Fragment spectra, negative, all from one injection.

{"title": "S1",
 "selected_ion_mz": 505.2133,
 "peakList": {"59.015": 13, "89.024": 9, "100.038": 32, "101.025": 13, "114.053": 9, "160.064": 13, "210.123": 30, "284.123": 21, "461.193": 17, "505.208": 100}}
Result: Small ions: 101.025 C4H5O3-, 89.024 C3H5O3-, 59.015 C2H3O2-. Possible markers: 89.024 (lactate). No confident formula. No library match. It comes off at 6.6 min.

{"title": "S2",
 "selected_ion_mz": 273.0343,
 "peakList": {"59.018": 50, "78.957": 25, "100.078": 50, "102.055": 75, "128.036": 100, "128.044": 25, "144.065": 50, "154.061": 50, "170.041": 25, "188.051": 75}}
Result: No confident formula. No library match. It comes off at 6.6 min.

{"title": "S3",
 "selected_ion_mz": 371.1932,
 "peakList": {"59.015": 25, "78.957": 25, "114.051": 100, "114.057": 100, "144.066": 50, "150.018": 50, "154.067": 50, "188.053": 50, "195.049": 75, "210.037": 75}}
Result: Small ions: 114.057 C5H8NO2-, 59.015 C2H3O2-. No confident formula. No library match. The spectrum may be mixed. It comes off at 6.6 min.

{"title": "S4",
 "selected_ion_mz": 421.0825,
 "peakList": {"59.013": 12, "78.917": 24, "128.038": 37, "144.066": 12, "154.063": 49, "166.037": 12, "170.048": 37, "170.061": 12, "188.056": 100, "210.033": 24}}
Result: Small ions: 59.013 C2H3O2-. Formula candidates: C17H17N4O7S-, score 0.26. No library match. It comes off at 6.6 min.

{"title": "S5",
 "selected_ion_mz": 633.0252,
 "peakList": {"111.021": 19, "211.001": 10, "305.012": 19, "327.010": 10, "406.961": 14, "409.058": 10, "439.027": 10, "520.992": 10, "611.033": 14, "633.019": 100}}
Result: Tentatively O=c1ccn(C2OC3COP(=O)(O)OC4C(COP(=O)(O)OC3C2O)OC(n2ccc(=O)[nH]c2=O)C4O)c(=O)[nH]1 (C18H22N4O16P2, [M+Na-2H]-). This ion alone may not settle the call. It comes off at 6.6 min.

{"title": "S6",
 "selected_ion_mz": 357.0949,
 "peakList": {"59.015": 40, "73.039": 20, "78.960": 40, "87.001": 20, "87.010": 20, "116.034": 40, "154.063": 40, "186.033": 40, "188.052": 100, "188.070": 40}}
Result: Small ions: 116.034 C4H6NO3-, 59.015 C2H3O2-. No confident formula. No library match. It comes off at 6.6 min.

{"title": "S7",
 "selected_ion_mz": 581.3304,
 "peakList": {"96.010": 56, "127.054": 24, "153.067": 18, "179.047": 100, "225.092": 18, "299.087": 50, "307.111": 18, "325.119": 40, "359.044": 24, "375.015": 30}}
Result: Small ions: 96.010 C4H2NO2-. No confident formula. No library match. It comes off at 6.6 min.

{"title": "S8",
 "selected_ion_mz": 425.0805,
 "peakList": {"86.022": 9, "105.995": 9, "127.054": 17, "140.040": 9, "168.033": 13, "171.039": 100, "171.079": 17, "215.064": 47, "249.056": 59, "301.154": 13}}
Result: Formula candidates: C13H21N4O8S2-, score 0.21. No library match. It comes off at 6.7 min.

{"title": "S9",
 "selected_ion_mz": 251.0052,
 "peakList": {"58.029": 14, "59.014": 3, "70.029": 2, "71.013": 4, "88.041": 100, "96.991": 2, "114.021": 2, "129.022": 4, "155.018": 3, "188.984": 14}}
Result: Small ions: 58.029 C2H4NO-. Formula candidates: C10H8N2O2PS-, score 0.10. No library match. It comes off at 6.7 min.

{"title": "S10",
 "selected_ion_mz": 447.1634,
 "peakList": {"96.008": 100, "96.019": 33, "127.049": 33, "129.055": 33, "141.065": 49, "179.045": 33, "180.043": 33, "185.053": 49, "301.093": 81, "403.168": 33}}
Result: Small ions: 96.019 C3H2N3O-. No confident formula. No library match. It comes off at 6.7 min.

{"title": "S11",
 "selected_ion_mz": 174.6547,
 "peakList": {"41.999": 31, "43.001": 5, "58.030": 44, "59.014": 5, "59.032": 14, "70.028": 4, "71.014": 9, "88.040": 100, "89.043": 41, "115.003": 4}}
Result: No confident formula. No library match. The spectrum may be mixed. It comes off at 6.7 min.

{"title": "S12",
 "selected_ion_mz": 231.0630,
 "peakList": {"42.000": [10, "CNO-"], "71.013": [28, "C3H3O2-"], "73.040": [100, "C2H5N2O-"], "74.023": 17, "88.038": 84, "97.042": 37, "101.072": [41, "C4H9N2O-"], "115.004": [14, "C4H3O4-"], "115.051": [71, "C4H7N2O2-"], "132.027": 11}}
Result: [M-H]- of C8H12N2O6; probably 2-[(2-acetamidoacetyl)amino]butanedioic acid, CC(=O)NCC(=O)NC(CC(=O)O)C(=O)O or a near isomer. Class: Carboxylic acids and derivatives. It comes off at 6.7 min.
Structure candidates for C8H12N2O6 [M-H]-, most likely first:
  2-[(2-acetamidoacetyl)amino]butanedioic acid, CC(=O)NCC(=O)NC(CC(=O)O)C(=O)O, p=74%
  other, p=26%

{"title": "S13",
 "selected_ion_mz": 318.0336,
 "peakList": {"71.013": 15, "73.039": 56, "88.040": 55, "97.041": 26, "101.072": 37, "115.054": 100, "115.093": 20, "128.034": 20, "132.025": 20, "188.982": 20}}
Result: Small ions: 101.072 C4H9N2O-, 97.041 C4H5N2O-, 88.040 C3H6NO2-, 71.013 C3H3O2-. Formula candidates: C9H12N5O4S2-, score 0.15. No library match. It comes off at 6.7 min.

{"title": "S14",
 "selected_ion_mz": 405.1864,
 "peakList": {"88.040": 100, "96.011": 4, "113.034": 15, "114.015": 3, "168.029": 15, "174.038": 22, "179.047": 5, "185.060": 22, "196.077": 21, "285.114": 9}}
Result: Small ions: 113.034 C4H5N2O2-, 88.040 C3H6NO2-. No confident formula. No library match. It comes off at 6.7 min.

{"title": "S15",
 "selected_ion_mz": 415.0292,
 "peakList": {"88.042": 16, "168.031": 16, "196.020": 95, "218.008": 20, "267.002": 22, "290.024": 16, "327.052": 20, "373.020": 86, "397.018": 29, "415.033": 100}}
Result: Precursor loses H2O to 397.018, C2H2O to 373.020. Formula candidates: C13H12N4O10P-, score 0.16. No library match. It comes off at 6.7 min.

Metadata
Species: Homo sapiens
Mass spectrometer: ABI Sciex 6600 TripleTOF
Study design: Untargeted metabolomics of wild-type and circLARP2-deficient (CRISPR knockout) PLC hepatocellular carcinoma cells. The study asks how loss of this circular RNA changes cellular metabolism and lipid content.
This injection: strain: PLC/PRF/5 (PLC) hepatocellular carcinoma cell line; genotype: circLARP2 knockout; material: Cultured cells; chromatography: HILIC; ACQUITY UPLC BEH Amide (100 x 2.1mm,1.7um)
Data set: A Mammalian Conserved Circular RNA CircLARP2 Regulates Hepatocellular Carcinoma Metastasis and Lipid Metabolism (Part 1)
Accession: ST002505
